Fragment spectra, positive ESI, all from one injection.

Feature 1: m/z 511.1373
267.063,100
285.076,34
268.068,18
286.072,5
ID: Best ion formula, uncertain: C28H24NaO8+. It comes off at 4.6 min.
Peak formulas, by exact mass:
  267.063 C14H12NaO4+

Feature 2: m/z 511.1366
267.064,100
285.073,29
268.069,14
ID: Best ion formula, uncertain: C28H24NaO8+. It comes off at 4.6 min.
Peak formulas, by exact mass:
  285.073 C14H14NaO5+

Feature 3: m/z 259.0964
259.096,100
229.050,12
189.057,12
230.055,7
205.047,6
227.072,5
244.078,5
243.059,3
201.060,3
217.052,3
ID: Likely formula C15H14O4 ([M+H]+, ion C15H15O4+). It comes off at 4.6 min.

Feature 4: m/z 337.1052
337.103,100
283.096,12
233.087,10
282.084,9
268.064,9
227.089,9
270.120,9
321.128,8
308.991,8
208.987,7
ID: The ion is C18H18NaO5+. Another ion of the same compound would help confirm this. It comes off at 4.6 min.

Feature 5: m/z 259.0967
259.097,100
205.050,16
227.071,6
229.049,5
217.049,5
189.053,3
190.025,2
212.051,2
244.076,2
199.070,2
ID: Likely formula C15H14O4 ([M+H]+, ion C15H15O4+). It comes off at 4.7 min.
Peak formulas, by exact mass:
  259.097 C15H15O4+ (precursor)
  229.049 C13H9O4+ loss of C2H6
  227.071 C14H11O3+ loss of CH4O
  217.049 C12H9O4+ loss of C3H6
  205.050 C11H9O4+ loss of C4H6
Structure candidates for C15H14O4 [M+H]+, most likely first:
  24% Xanthoxyletin, COc1c2c(cc3oc(=O)ccc13)OC(C)(C)C=C2
  7% 5-Methoxyseselin, COc1cc2c(c3oc(=O)ccc13)C=CC(C)(C)O2
  69% not listed

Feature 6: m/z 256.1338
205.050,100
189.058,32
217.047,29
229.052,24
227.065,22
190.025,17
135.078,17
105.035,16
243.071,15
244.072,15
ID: The ion is C16H18NO2+. This scan alone may not settle the call. Much of the strong signal is not assigned to this ion. It comes off at 4.7 min.

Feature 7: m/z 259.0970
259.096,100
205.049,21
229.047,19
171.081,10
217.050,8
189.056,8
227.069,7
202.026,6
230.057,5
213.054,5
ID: Likely formula C15H14O4 ([M+H]+, ion C15H15O4+). It comes off at 4.7 min.
Peak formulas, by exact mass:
  259.096 C15H15O4+ (precursor)
  217.050 C12H9O4+ loss of C3H6
  213.054 C13H9O3+ loss of C2H6O
  205.049 C11H9O4+ loss of C4H6
  189.056 C11H9O3+ loss of C4H6O
  171.081 C12H11O+ loss of C3H4O3

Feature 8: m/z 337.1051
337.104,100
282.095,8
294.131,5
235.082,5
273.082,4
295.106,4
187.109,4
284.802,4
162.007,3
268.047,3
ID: Best ion formula, uncertain: C18H18NaO5+. Another ion of the same compound would help confirm this. It comes off at 4.7 min.

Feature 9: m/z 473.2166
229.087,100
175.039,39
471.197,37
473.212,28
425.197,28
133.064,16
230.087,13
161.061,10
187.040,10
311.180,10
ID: Best ion formula, uncertain: C26H33O8+. This scan alone may not settle the call. It comes off at 4.7 min.
Peak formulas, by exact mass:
  425.197 C25H29O6+ loss of CH4O2
  311.180 C24H23+
  229.087 C14H13O3+
  187.040 C11H7O3+
  175.039 C10H7O3+
  161.061 C10H9O2+
  133.064 C9H9O+

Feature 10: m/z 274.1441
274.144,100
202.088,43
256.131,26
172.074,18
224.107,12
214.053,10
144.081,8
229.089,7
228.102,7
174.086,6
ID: Likely formula C16H19NO3 ([M+H]+, ion C16H20NO3+). It comes off at 4.7 min.

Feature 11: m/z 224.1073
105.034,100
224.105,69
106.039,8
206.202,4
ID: The ion is C15H14NO+. This scan alone may not settle the call. It comes off at 4.7 min.
Peak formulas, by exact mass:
  224.105 C15H14NO+ (precursor)
  105.034 C7H5O+

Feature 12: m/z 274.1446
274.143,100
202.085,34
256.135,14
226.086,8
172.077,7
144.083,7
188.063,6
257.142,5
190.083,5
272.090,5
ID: Best ion formula, uncertain: C16H20NO3+. It comes off at 4.7 min.
Peak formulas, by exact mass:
  274.143 C16H20NO3+ (precursor)
  256.135 C16H18NO2+ loss of H2O
  226.086 C14H12NO2+ loss of C2H8O
  202.085 C12H12NO2+ loss of C4H8O
  172.077 C11H10NO+
Structure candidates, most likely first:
  20% Edulinine, COc1c(CC(O)C(C)(C)O)c(=O)n(C)c2ccccc12 as [M+H-H2O]+
  4% Orijanone, COc1c(CC(=O)C(C)C)c(=O)n(C)c2ccccc12 as [M+H]+
  76% not listed

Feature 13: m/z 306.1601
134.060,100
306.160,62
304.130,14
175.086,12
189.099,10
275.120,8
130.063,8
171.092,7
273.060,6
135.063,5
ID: Best ion formula, uncertain: C19H20N3O+. It comes off at 4.8 min.
Peak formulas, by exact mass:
  306.160 C19H20N3O+ (precursor)
  275.120 C18H15N2O+ loss of CH5N
  175.086 C10H11N2O+
  171.092 C11H11N2+
  134.060 C8H8NO+
Structure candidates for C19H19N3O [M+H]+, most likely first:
  38% CN1c2ccccc2C(=O)N2CCC3c4ccccc4NC3C21
  10% Goshuyuamide I, CNc1ccccc1C(=O)N1CCc2c([nH]c3ccccc23)C1
  52% not listed

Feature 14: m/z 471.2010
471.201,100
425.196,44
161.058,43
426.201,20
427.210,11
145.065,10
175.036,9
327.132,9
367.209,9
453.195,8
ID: Tentatively Limonin, CC1(C)OC2CC(=O)OCC23C1CC(=O)C1(C)C3CCC2(C)C(c3ccoc3)OC(=O)C3OC321 (C26H30O8, [M+H]+). It comes off at 4.8 min.

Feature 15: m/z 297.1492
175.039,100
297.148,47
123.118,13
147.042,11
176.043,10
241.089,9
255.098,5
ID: The ion is C19H21O3+. This scan alone may not settle the call. It comes off at 4.8 min.
Peak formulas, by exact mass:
  297.148 C19H21O3+ (precursor)
  241.089 C15H13O3+ loss of C4H8
  175.039 C10H7O3+
  123.118 C9H15+

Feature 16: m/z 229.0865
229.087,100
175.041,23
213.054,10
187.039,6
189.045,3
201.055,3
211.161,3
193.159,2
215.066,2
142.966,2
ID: Best ion formula, uncertain: C14H13O3+. Likely class: Coumarins and derivatives. It comes off at 4.8 min.
Peak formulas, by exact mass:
  229.087 C14H13O3+ (precursor)
  213.054 C13H9O3+ loss of CH4
  201.055 C12H9O3+ loss of C2H4
  187.039 C11H7O3+ loss of C3H6
  175.041 C10H7O3+ loss of C4H6
Structure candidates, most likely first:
  17% Marmesin, CC(C)(O)C1Cc2cc3ccc(=O)oc3cc2O1 as [M+H-H2O]+
  5% 2-prop-1-en-2-yl-2,3-dihydrofuro[2,3-g]chromen-6-one, C=C(C)C1Cc2cc3oc(=O)ccc3cc2O1 as [M+H]+
  4% Aegelinol, CC1(C)Oc2cc3oc(=O)ccc3cc2CC1O as [M+H-H2O]+
  74% not listed

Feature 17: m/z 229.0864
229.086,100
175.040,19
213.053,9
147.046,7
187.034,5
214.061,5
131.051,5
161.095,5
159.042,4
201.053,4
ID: The ion is C14H13O3+. This scan alone may not settle the call. It comes off at 4.9 min.
Peak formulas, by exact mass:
  229.086 C14H13O3+ (precursor)
  213.053 C13H9O3+ loss of CH4
  201.053 C12H9O3+ loss of C2H4
  175.040 C10H7O3+ loss of C4H6
  147.046 C9H7O2+ loss of C5H6O
Structure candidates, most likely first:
  30% Marmesin, CC(C)(O)C1Cc2cc3ccc(=O)oc3cc2O1 as [M+H-H2O]+
  15% angenomalin, C=C(C)C1Cc2c(ccc3ccc(=O)oc23)O1 as [M+H]+
  10% 2-prop-1-en-2-yl-2,3-dihydrofuro[2,3-g]chromen-6-one, C=C(C)C1Cc2cc3oc(=O)ccc3cc2O1 as [M+H]+
  5% Aegelinol, CC1(C)Oc2cc3oc(=O)ccc3cc2CC1O as [M+H-H2O]+
  40% not listed

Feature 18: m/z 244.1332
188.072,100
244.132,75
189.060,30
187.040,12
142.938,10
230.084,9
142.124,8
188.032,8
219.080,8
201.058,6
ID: Likely formula C15H17NO2 ([M+H]+, ion C15H18NO2+). Likely class: Quinolines and derivatives. This scan alone may not settle the call. It comes off at 4.9 min.
Peak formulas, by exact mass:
  244.132 C15H18NO2+ (precursor)
  188.072 C11H10NO2+ loss of C4H8

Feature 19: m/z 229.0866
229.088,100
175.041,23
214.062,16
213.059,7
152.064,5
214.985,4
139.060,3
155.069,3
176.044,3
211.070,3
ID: Best ion formula, uncertain: C14H13O3+. It comes off at 4.9 min.
Peak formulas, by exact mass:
  229.088 C14H13O3+ (precursor)
  175.041 C10H7O3+ loss of C4H6
Structure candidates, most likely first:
  25% Marmesin, CC(C)(O)C1Cc2cc3ccc(=O)oc3cc2O1 as [M+H-H2O]+
  15% Seselin, CC1(C)C=Cc2c(ccc3ccc(=O)oc23)O1 as [M+H]+
  60% not listed

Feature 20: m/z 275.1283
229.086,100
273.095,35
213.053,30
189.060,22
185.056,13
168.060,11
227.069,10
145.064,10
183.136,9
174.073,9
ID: Best ion formula, uncertain: C16H19O4+. It comes off at 4.9 min.
Peak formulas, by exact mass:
  229.086 C14H13O3+ loss of C2H6O
  227.069 C14H11O3+ loss of C2H8O
  213.053 C13H9O3+ loss of C3H10O
  145.064 C10H9O+
Structure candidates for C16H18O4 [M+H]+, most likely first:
  14% COc1ccc(-c2ccc(OC)cc2OC)c(OC)c1
  4% 1-(2,6-dimethoxyphenyl)-2,4-dimethoxybenzene, COc1ccc(-c2c(OC)cccc2OC)c(OC)c1
  82% not listed

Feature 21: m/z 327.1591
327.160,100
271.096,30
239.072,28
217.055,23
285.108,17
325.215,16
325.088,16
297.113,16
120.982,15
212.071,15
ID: Likely formula C20H22O4 ([M+H]+, ion C20H23O4+). It comes off at 4.9 min.

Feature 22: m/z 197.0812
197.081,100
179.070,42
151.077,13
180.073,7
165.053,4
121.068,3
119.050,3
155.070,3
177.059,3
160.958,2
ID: Tentatively Xanthoxylin, COc1cc(O)c(C(C)=O)c(OC)c1 (C10H12O4, [M+H]+). Likely class: Organooxygen compounds. It comes off at 4.9 min.
Peak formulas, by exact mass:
  197.081 C10H13O4+ (precursor)
  179.070 C10H11O3+ loss of H2O
  155.070 C8H11O3+ loss of C2H2O
  151.077 C9H11O2+ loss of CH2O2
  119.050 C8H7O+ loss of C2H6O3
Structure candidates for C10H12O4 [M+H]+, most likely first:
  63% Xanthoxylin, COc1cc(O)c(C(C)=O)c(OC)c1
  5% Ebracteolata cpd B, COc1cc(O)c(C)c(O)c1C(C)=O
  5% COc1cc(O)c(C(C)=O)c(O)c1C
  3% 2',6'-Dimethoxy-4'-hydroxyacetophenone, COc1cc(O)cc(OC)c1C(C)=O
  24% not listed

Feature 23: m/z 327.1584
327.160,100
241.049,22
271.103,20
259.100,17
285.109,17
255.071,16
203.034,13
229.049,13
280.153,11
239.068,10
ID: Likely formula C20H22O4 ([M+H]+, ion C20H23O4+). It comes off at 4.9 min.

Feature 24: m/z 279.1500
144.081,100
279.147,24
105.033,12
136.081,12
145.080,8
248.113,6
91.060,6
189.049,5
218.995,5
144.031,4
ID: Likely formula C18H18N2O ([M+H]+, ion C18H19N2O+). This scan alone may not settle the call. It comes off at 4.9 min.
Peak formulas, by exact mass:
  279.147 C18H19N2O+ (precursor)
  144.081 C10H10N+
  105.033 C7H5O+
Structure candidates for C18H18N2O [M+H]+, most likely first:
  15% N-[2-(1H-indol-3-yl)ethyl]-2-phenylacetamide, O=C(Cc1ccccc1)NCCc1c[nH]c2ccccc12
  85% not listed

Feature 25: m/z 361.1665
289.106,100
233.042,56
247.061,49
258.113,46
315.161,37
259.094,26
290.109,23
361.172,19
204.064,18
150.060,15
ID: The ion is C20H25O6+. This scan alone may not settle the call. It comes off at 5.0 min.
Peak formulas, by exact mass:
  315.161 C19H23O4+ loss of CH2O2
  289.106 C16H17O5+ loss of C4H8O
  247.061 C13H11O5+

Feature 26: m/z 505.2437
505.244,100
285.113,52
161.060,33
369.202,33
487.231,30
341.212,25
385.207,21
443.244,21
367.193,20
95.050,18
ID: Best ion formula, uncertain: C27H37O9+. This scan alone may not settle the call. It comes off at 5.0 min.
Peak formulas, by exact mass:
  505.244 C27H37O9+ (precursor)
  487.231 C27H35O8+ loss of H2O
  443.244 C26H35O6+ loss of CH2O3
  367.193 C23H27O4+
  341.212 C22H29O3+
  285.113 C17H17O4+
  161.060 C10H9O2+
  95.050 C6H7O+

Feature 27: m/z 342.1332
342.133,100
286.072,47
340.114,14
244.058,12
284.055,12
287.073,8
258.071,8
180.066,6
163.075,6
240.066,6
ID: Best ion formula, uncertain: C19H20NO5+. It comes off at 5.1 min.
Peak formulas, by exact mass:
  342.133 C19H20NO5+ (precursor)
  286.072 C15H12NO5+ loss of C4H8
  284.055 C15H10NO5+ loss of C4H10
  240.066 C14H10NO3+
  180.066 C9H10NO3+
  163.075 C10H11O2+

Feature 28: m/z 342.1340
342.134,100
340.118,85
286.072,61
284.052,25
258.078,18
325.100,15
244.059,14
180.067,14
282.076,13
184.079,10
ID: Best ion formula, uncertain: C19H20NO5+. It comes off at 5.1 min.

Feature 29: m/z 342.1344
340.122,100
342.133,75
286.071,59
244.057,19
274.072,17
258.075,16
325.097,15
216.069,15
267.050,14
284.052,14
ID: Best ion formula, uncertain: C19H20NO5+. Much of the strong signal is not assigned to this ion. It comes off at 5.1 min.

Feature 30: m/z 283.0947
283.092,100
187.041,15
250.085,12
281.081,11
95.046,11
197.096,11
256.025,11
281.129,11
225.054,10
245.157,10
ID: The ion is C15H16NaO4+. Another ion of the same compound would help confirm this. It comes off at 5.1 min.

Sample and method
Sample origin: Citrus sinensis
Instrument: maXis 4G
Preparation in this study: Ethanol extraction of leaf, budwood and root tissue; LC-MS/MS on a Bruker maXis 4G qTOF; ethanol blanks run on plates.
Health: Sick
Strain: Valencia scion
Genotype: rootstock Swingle
Material: Roots
Disease rating: 3
Extract: ethanol
Setting: orchard grove
Title: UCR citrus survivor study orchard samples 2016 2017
